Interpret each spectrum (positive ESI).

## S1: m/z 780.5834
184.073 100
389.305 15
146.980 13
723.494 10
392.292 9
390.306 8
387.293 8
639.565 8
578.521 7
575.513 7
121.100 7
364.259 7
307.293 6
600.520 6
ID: Tentative composition C45H83NO7P+. Class: Glycerophospholipids. Estimated probability 0.76. Elutes at 596 s.
Fragment ions: 578.521 C33H73NO4P+; 575.513 C34H72O4P+; 389.305 C25H41O3+; 121.100 C9H13+

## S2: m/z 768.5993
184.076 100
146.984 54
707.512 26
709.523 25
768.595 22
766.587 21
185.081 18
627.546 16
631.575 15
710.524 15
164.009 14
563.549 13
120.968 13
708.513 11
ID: Tentatively the lipid SM 38:5;O2 (C43H79N2O6P, [M+NH4]+). Estimated probability 0.57. Elutes at 646 s.
Fragment ions: 768.595 C43H83N3O6P+ precursor; 710.524 C39H73N3O6P+ (C4H10 lost); 709.523 C40H74N2O6P+ (C3H9N lost); 184.076 C12H10NO+; 146.984 C4H4O4P+; 120.968 C2H2O4P+

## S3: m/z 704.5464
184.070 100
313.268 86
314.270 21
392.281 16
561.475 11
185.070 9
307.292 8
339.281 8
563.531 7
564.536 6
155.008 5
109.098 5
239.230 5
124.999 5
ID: Tentative composition C39H77NO7P+. The selected precursor is its M+2 isotope peak. Elutes at 695 s.

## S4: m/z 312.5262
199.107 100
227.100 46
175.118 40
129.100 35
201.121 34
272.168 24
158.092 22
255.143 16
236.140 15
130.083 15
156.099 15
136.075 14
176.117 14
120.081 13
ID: No annotation. Elutes at 137 s.

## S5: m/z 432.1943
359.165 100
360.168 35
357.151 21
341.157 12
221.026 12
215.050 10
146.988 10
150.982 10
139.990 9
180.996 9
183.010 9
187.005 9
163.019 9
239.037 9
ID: Ranked ion formulas (unconfirmed): C22H30N3O4S+ (100% of fragment height). Elutes at 458 s.

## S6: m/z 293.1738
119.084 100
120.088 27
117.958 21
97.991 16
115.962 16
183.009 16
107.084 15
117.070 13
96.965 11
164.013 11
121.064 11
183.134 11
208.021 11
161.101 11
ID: Tentative composition C17H25O4+. Some main peaks are unassigned, so the spectrum may be mixed. Elutes at 326 s.

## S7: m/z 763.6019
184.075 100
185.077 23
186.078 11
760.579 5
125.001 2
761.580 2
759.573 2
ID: Tentative composition C41H84N2O8P+. Estimated probability 0.68. Elutes at 732 s.

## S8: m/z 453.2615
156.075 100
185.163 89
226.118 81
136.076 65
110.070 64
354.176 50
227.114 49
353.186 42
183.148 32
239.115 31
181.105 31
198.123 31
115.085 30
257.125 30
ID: Low-mass fragments fit 115.085 C5H11N2O+. Elutes at 145 s.

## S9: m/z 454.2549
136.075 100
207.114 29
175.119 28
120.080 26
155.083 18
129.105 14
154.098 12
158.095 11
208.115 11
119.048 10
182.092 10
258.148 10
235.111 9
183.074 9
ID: Ranked ion formulas (unconfirmed): C22H36N3O7+ (88% of fragment height). Elutes at 150 s.

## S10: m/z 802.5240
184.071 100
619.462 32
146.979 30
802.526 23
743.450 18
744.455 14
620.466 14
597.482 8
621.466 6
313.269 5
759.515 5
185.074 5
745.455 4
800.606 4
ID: Ion formula C44H78NNaO8P+; adduct and structure open. Class: Glycerophospholipids. This scan alone may not settle the call. Estimated probability 0.92. Elutes at 691 s.
Fragment ions: 802.526 C44H78NNaO8P+ precursor; 744.455 C40H68NNaO8P+ (C4H10 lost)

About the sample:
Organism or sample type: Homo sapiens
Instrument: maXis
Study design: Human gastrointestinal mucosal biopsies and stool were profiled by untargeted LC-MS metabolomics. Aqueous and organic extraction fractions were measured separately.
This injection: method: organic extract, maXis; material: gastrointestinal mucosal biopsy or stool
Data set: Human dataset
